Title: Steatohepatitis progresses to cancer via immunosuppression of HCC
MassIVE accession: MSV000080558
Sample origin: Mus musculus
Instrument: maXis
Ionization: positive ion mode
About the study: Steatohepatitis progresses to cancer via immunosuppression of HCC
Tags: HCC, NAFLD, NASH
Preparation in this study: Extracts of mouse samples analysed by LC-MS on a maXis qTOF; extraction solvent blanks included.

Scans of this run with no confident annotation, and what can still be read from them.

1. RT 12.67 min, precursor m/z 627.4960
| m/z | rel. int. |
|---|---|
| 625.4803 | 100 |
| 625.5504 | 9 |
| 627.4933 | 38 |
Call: Tentative composition C38H68NaO5+. This ion alone may not settle the call.

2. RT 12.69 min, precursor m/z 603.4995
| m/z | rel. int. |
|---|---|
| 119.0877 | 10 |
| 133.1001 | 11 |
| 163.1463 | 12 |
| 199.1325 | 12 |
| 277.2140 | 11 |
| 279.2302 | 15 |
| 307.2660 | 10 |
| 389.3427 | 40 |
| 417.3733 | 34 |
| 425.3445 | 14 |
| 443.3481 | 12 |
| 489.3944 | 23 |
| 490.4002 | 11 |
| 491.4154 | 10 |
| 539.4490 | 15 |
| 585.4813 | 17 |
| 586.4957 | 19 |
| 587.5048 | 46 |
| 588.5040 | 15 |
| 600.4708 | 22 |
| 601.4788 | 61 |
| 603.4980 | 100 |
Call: Tentative composition C38H67O5+. A better scan would help confirm this.

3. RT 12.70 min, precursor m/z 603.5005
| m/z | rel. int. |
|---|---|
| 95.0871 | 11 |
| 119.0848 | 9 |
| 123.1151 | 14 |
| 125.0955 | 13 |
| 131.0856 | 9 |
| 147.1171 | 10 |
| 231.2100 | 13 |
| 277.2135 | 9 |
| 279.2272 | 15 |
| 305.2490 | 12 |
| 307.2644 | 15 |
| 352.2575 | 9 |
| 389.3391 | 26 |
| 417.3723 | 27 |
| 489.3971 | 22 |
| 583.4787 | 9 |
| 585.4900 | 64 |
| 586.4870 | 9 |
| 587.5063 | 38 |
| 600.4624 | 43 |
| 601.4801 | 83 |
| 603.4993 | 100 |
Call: Tentative composition C38H67O5+. A better scan would help confirm this.

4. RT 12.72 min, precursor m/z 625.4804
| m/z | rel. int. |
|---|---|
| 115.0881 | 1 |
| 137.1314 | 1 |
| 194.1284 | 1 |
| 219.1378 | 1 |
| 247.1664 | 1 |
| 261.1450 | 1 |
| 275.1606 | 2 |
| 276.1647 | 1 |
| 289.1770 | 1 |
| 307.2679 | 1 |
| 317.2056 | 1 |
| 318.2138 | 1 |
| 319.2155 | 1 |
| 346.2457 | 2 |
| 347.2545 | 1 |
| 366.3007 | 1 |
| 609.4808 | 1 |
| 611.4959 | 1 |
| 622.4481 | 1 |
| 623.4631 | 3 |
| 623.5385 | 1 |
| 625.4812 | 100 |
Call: Tentative composition C40H65O5+. A better scan would help confirm this.

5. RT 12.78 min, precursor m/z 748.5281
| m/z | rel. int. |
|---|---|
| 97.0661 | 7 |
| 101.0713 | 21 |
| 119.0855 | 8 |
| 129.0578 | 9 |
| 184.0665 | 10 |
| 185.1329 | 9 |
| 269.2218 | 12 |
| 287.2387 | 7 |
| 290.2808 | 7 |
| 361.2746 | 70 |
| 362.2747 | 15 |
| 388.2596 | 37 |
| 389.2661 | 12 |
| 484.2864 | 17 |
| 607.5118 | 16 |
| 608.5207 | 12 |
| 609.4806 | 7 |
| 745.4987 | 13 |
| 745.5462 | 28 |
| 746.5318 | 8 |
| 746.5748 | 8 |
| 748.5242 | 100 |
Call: Tentative composition C43H75NO7P+. Likely class: Glycerophospholipids.
Peaks: 119.0855 C9H11+ | 129.0578 C9H7N+• | 185.1329 C14H17+ | 361.2746 C23H37O3+ | 389.2661 C24H37O4+ | 748.5242 C43H75NO7P+ (precursor)

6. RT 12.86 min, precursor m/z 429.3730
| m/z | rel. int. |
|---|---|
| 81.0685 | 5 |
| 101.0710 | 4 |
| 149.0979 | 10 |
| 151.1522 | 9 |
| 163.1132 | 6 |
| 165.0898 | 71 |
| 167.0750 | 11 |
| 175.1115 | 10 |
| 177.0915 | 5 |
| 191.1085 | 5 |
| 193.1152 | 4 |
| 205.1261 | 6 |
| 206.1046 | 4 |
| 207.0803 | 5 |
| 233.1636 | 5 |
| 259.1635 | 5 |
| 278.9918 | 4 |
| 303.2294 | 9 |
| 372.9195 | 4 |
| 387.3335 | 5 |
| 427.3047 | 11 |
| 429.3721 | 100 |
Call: Tentative composition C29H49O2+.
Peaks: 81.0685 C6H9+ | 165.0898 C10H13O2+ | 175.1115 C12H15O+ | 177.0915 C11H13O2+ | 303.2294 C20H31O2+ (loss of C9H18) | 429.3721 C29H49O2+ (precursor)

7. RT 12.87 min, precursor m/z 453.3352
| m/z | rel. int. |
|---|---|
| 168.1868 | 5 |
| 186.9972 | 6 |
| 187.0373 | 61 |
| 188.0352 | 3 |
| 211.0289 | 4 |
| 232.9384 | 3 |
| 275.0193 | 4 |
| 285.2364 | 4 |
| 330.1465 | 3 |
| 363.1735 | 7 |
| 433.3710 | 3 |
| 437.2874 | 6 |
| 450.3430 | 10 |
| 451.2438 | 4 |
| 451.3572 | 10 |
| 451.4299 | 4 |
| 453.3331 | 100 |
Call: Tentative composition C30H45O3+. A better scan would help confirm this.
Peaks: 187.0373 C11H7O3+ | 453.3331 C30H45O3+ (precursor)

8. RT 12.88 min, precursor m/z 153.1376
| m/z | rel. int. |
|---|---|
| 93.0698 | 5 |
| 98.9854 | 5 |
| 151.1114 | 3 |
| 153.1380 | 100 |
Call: Tentative composition C9H17N2+.
